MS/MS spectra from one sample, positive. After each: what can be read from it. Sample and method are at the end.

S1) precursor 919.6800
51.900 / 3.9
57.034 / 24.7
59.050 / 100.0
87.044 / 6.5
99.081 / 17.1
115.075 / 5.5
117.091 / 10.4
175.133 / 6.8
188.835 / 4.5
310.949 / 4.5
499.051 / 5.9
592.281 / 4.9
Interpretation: Small ions: 87.044 C4H7O2+, 59.050 C3H7O+, 57.034 C3H5O+. Elutes at 7.0 min.

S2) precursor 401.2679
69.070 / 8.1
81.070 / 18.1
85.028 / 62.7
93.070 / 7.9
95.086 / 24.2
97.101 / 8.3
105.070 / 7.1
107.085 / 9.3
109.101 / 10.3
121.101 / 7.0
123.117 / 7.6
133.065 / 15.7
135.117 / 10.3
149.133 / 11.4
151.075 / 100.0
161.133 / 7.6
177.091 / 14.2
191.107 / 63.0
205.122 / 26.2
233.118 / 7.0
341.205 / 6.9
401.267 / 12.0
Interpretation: C25H37O4+; most likely C25H36O4 as [M+H]+. No structure assigned. Likely class: Prenol lipids. (p = 0.89). Elutes at 5.4 min.
Peak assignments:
69.070: C5H9+
81.070: C6H9+
85.028: C4H5O2+
93.070: C7H9+
95.086: C7H11+
97.101: C7H13+
105.070: C8H9+
107.085: C8H11+
109.101: C8H13+
121.101: C9H13+
123.117: C9H15+
133.065: C9H9O+
135.117: C10H15+
149.133: C11H17+
151.075: C9H11O2+
161.133: C12H17+
177.091: C11H13O2+
191.107: C12H15O2+
205.122: C13H17O2+ loss of C12H20O2
233.118: C14H17O3+ loss of C11H20O
401.267: C25H37O4+ (precursor)
Structure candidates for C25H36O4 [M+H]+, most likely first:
11'-carboxy-gamma-tocotrienol, CC(=CCCC1(C)CCc2cc(O)c(C)c(C)c2O1)CCC=C(C)CCC(=O)O 0.51
CCCOC(=O)C(C)=CCCC(C)=CCCC1(C)CCc2cc(O)cc(C)c2O1 0.08
something else 0.41

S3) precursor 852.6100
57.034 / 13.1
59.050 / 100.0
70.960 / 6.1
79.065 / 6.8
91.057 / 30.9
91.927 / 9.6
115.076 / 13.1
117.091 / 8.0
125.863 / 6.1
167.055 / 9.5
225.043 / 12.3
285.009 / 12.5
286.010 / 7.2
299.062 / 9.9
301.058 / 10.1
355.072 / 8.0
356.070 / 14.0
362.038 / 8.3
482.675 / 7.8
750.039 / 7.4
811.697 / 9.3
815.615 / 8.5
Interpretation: Small ions: 59.050 C3H7O+, 57.034 C3H5O+. Elutes at 6.5 min.

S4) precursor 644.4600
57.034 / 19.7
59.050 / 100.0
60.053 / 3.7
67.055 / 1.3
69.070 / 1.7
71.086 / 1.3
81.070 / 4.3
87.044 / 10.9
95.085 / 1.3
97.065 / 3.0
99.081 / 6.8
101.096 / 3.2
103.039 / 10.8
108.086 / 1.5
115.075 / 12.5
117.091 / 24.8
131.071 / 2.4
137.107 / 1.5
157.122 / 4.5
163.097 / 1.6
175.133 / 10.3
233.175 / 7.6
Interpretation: Small ions: 103.039 C4H7O3+, 87.044 C4H7O2+, 59.050 C3H7O+, 57.034 C3H5O+. Ranked ion formulas (unconfirmed): C31H66NO12+ (score 0.10, explains 92%). Elutes at 5.5 min.

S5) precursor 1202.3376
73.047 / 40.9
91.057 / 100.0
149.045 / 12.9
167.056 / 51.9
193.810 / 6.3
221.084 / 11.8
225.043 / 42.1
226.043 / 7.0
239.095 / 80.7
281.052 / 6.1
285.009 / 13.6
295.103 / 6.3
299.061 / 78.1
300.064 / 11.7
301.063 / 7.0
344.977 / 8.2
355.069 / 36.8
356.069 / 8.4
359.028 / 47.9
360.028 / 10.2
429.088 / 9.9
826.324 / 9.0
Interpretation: Reads as siloxane background ion. (p = 0.95). Elutes at 6.8 min.

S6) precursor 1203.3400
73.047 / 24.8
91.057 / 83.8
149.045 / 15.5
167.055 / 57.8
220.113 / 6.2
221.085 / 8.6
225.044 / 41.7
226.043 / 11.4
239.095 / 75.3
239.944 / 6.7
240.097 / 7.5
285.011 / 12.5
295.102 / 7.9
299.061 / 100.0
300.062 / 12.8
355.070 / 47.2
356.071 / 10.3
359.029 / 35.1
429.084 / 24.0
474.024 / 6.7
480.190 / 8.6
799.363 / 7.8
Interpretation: Reads as siloxane background ion. (p = 0.95). Elutes at 6.6 min.

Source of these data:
Organism: Mus musculus
Mass spectrometer: Q Exactive
Preparation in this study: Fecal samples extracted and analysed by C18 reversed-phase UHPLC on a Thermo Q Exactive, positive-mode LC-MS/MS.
Sample: medium: regular chow diet; latitude and longitude as deposited: 42.06 N, 87.67 W; method: C18 RP UHPLC, Q Exactive, positive mode; strain: C57BL/6N; material: feces; treatment: control (no sleep disruption); time: day 2 of sleep disruption
Data set: ONR MouseStudy
Accession: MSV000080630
